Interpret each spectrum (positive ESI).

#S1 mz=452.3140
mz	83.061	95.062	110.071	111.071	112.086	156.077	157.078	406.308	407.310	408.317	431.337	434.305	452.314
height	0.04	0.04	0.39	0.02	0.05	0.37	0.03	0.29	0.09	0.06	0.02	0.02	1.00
Neutral losses: CH2O2 to 406.308. Low-mass fragments fit 112.086 C5H10N3+. Eluted at 259 s.

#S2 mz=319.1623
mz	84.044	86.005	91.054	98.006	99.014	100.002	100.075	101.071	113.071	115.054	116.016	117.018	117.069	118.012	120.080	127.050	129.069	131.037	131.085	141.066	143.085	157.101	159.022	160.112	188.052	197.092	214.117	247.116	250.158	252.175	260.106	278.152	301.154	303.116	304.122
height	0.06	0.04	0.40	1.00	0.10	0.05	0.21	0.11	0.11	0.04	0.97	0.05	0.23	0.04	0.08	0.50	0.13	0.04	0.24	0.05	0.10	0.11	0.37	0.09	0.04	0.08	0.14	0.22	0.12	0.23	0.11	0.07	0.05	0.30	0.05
Low-mass fragments fit 131.085 C10H11+, 127.050 C5H7N2O2+, 120.080 C8H10N+, 117.069 C9H9+, 113.071 C5H9N2O+, 101.071 C4H9N2O+, 100.075 C5H10NO+, 91.054 C7H7+, 84.044 C4H6NO+. Often a marker: 91.054 (benzyl or tropylium); isomers are possible. Eluted at 262 s.

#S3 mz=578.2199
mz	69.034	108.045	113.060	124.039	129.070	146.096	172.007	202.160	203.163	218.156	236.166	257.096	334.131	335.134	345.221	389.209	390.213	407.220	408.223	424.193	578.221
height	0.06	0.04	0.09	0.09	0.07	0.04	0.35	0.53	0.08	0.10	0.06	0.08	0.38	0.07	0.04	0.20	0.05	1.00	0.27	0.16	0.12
Low-mass fragments fit 124.039 C6H6NO2+, 113.060 C6H9O2+, 69.034 C4H5O+. Eluted at 257 s.

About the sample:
Organism or sample type: Homo sapiens
Acquired on: maXis
Preparation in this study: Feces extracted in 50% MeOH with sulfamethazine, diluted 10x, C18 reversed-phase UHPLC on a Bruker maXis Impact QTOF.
Material: feces
Clinical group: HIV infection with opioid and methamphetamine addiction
Method: C18 RP-UHPLC, Bruker maXis Impact
Extract: 50% methanol
Treatment: no buffer
Title: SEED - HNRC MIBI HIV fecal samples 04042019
Tags: CMI, SEED, HIV, fecal, Human
